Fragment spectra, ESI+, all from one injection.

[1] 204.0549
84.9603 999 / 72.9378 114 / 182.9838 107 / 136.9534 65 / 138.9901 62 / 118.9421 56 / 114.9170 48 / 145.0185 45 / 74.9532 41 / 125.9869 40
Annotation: Reads as inorganic or metal-containing ion. A better scan would help confirm this. tR 0.2 min.

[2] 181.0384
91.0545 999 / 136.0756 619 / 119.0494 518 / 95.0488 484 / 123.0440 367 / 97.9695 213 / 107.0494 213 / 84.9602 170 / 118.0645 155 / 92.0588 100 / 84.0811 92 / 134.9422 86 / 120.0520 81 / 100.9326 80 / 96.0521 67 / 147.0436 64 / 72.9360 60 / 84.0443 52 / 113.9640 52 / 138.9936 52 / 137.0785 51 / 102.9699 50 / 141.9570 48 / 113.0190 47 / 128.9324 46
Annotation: Reads as inorganic or metal-containing ion. A better scan would help confirm this. tR 0.3 min.

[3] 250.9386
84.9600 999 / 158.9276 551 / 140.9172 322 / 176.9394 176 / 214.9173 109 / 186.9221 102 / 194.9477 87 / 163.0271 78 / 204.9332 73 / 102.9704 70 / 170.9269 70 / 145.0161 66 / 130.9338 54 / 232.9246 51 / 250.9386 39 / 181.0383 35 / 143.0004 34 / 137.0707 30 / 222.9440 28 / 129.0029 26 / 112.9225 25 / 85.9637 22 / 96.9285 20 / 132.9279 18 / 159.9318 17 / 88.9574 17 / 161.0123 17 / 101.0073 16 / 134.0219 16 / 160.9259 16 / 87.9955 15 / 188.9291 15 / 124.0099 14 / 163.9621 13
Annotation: Reads as inorganic or metal-containing ion. tR 0.2 min.

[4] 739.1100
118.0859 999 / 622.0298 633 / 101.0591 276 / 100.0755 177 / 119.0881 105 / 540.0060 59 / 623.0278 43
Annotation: Small ions: 118.0859 C5H12NO2+, 100.0755 C5H10NO+. No formula scored well. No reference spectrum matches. tR 0.3 min.

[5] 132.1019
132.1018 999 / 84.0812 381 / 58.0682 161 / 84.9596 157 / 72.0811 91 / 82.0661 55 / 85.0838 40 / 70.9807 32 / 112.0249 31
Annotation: Ion C6H14NO2+, likely [M+H]+ of C6H13NO2; structure open. A better scan would help confirm this. tR 0.3 min.
Assigned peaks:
132.1018 = precursor
84.0812 = C5H10N+ loss of CH4O2
72.0811 = C4H10N+ loss of C2H4O2

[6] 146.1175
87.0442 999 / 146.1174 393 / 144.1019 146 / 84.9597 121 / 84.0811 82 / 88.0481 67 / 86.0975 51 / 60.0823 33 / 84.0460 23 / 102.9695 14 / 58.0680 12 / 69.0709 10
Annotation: [M]+ of C7H16NO2; best candidate, uncertain: Acetylcholine, CC(=O)OCC[N+](C)(C)C. tR 0.3 min.
Assigned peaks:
146.1174 = precursor
87.0442 = C4H7O2+ loss of C3H9N
84.0811 = C5H10N+ loss of C2H6O2
Structure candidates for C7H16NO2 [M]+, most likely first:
Acetylcholine, CC(=O)OCC[N+](C)(C)C 0.57
Deoxycarnitine, C[N+](C)(C)CCCC(=O)O 0.09
not listed 0.34

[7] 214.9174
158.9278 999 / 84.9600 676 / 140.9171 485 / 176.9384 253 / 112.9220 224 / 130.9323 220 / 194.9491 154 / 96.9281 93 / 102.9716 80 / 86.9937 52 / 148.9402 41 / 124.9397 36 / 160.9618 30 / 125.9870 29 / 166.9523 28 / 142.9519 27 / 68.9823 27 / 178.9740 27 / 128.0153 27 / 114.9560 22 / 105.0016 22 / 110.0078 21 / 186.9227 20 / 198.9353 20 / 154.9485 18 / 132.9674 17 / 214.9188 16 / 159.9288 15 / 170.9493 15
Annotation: Reads as inorganic or metal-containing ion. tR 0.2 min.

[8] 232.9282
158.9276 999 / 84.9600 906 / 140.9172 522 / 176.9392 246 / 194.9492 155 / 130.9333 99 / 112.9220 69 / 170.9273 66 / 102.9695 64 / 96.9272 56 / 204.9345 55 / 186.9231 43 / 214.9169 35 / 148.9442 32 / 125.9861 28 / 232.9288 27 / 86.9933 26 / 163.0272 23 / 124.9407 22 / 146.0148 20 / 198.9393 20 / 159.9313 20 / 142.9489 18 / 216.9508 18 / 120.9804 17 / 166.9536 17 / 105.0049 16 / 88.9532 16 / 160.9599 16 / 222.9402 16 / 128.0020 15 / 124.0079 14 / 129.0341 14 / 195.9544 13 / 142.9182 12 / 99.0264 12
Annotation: Reads as inorganic or metal-containing ion. tR 0.2 min.

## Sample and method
Organism: Acinonyx jubatus
Acquired on: maXis
Study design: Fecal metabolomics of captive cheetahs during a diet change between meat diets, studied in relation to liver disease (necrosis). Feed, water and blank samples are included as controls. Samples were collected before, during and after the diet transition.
Time: Pre-transition
Material: feces
Method: C18 positive ESI maXis
Treatment: diet change to new meat diet
Health: healthy
Project: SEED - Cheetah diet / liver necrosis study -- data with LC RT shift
